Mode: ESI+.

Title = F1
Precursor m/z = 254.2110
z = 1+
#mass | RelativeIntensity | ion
83.0861 | 14.2 | C6H11+ (loss of C9H17NO2)
90.0555 | 53.2 | C3H8NO2+ (loss of C12H20)
106.0654 | 3.5 | 
121.0762 | 4.2 | 
123.0919 | 11.1 | 
124.0757 | 2.5 | 
149.0709 | 16.6 | 
152.1432 | 2.8 | 
171.1021 | 3.2 | 
172.1331 | 100.0 | C9H18NO2+ (loss of C6H10)
173.1367 | 12.6 | 
175.0863 | 4.4 | 
180.1076 | 3.1 | 
193.0970 | 3.9 | 
195.1981 | 4.2 | 
219.1129 | 4.7 | 
237.1232 | 3.0 | 
254.2112 | 41.4 | precursor
$$$$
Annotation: Best ion formula, uncertain: C15H28NO2+. This scan alone may not settle the call. Estimated probability 0.90. Elutes at 148 s.

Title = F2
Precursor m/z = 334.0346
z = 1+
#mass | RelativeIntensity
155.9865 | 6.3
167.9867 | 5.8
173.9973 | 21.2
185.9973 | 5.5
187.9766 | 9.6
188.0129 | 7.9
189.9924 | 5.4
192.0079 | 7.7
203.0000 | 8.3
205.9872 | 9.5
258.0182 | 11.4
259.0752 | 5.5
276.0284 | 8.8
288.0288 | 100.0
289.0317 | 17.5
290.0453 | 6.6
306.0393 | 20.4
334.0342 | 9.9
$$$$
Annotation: Likely iron adduct ion: FeC11H18O8+. Estimated probability 0.80. Elutes at 149 s.

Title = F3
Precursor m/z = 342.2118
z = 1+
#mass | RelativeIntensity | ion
89.0602 | 44.0 | C4H9O2+
103.0757 | 100.0 | C5H11O2+
104.0791 | 6.2 | 
123.0919 | 7.3 | 
133.0860 | 33.3 | 
146.0411 | 5.5 | 
147.1015 | 29.2 | C7H15O3+ (loss of C7H17NO5)
149.0709 | 8.4 | 
155.0465 | 5.2 | 
177.1121 | 10.6 | C8H17O4+ (loss of C6H15NO4)
193.0971 | 3.8 | 
202.1075 | 2.9 | 
214.0673 | 11.2 | 
214.0862 | 4.4 | 
236.0804 | 85.8 | 
297.1905 | 41.9 | C13H29O7+ (loss of CH3NO)
298.1939 | 8.9 | 
342.2117 | 7.7 | precursor
$$$$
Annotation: Likely formula C14H28O8 ([M+NH4]+, ion C14H32NO8+). This scan alone may not settle the call. Estimated probability 0.72. Elutes at 149 s.
Structure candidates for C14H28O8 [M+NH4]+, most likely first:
  COCCOCCOCCOCCOCCOCCOC=O 0.24
  none of these 0.76

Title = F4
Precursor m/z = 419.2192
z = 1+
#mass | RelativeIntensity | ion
106.0655 | 5.3 | C7H8N+
108.0685 | 5.4 | 
123.0918 | 100.0 | C7H11N2+
124.0953 | 8.4 | 
149.0709 | 25.1 | C8H9N2O+
150.0747 | 2.1 | 
271.1551 | 14.5 | C15H19N4O+ (loss of C8H8N2O)
272.1581 | 2.7 | 
297.1343 | 6.4 | C16H17N4O2+ (loss of C7H10N2)
298.1375 | 1.7 | 
$$$$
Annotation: Tentatively Cc1ccc(NC(=O)NC(C)c2ccccn2)cc1NC(=O)NC(C)c1ccccn1 or a related isomer (C23H26N6O2, [M+H]+). Likely class: Benzene and substituted derivatives. Estimated probability 0.51. Elutes at 149 s.

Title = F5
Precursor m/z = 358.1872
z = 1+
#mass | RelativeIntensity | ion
89.0602 | 8.0 | 
103.0757 | 10.8 | C5H11O2+
122.0840 | 14.1 | 
123.0920 | 15.6 | C7H11N2+
133.0859 | 5.5 | 
147.1015 | 3.9 | 
149.0709 | 32.0 | C8H9N2O+
149.1073 | 12.1 | C9H13N2+
150.0746 | 3.5 | 
166.0975 | 21.9 | C8H12N3O+ (loss of C10H12N2O2)
167.1178 | 100.0 | C9H15N2O+ (loss of C9H9N3O2)
168.1214 | 11.6 | 
175.0866 | 8.0 | C10H11N2O+ (loss of C8H13N3O2)
193.0970 | 17.2 | C10H13N2O2+ (loss of C8H11N3O)
194.1003 | 2.5 | 
315.1811 | 5.1 | C17H23N4O2+ (loss of HNCO)
341.2163 | 2.6 | 
358.1874 | 6.3 | precursor
$$$$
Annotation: Likely formula C18H23N5O3 ([M+H]+, ion C18H24N5O3+). Estimated probability 0.86. Elutes at 150 s.

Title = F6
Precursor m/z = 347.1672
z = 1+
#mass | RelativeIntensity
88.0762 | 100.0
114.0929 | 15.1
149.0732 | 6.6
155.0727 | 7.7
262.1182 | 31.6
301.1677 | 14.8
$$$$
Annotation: Best ion formula, uncertain: C14H28NaO8+. This ion alone may not settle the call. Elutes at 150 s.

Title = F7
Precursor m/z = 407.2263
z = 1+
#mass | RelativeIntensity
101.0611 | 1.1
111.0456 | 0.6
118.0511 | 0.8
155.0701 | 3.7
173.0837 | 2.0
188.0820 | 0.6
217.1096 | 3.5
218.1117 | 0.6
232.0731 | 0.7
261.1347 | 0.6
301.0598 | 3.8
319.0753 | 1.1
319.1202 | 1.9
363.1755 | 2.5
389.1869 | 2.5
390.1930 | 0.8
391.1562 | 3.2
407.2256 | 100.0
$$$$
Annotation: Ion formula C17H36NaO9+; adduct and structure open. This ion alone may not settle the call. Elutes at 151 s.

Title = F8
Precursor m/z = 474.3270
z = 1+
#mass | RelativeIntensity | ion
87.0445 | 4.0 | C4H7O2+
89.0602 | 79.2 | C4H9O2+
90.0632 | 3.8 | 
103.0757 | 100.0 | C5H11O2+
104.0790 | 5.6 | 
131.0701 | 2.4 | 
133.0860 | 72.1 | 
134.0891 | 6.0 | 
147.1015 | 49.3 | C7H15O3+
148.1046 | 4.1 | 
177.1121 | 25.1 | C8H17O4+
178.1155 | 2.3 | 
191.1278 | 2.5 | 
221.1381 | 4.1 | C10H21O5+
385.2427 | 2.6 | 
429.2690 | 26.6 | C19H41O10+ (loss of C2H7N)
430.2722 | 8.2 | 
474.3268 | 37.9 | precursor
$$$$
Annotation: Likely formula C21H44O10 ([M+NH4]+, ion C21H48NO10+). Likely class: Organooxygen compounds. This scan alone may not settle the call. Estimated probability 0.91. Elutes at 153 s.

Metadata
Organism or sample type: Homo sapiens
Instrument: Q Exactive
Study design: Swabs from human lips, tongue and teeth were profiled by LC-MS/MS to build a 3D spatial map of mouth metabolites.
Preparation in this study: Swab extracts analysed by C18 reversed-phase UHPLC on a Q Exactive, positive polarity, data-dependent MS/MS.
Method: C18 RP-UHPLC, Q Exactive, positive mode
Material: mouth swab
Project: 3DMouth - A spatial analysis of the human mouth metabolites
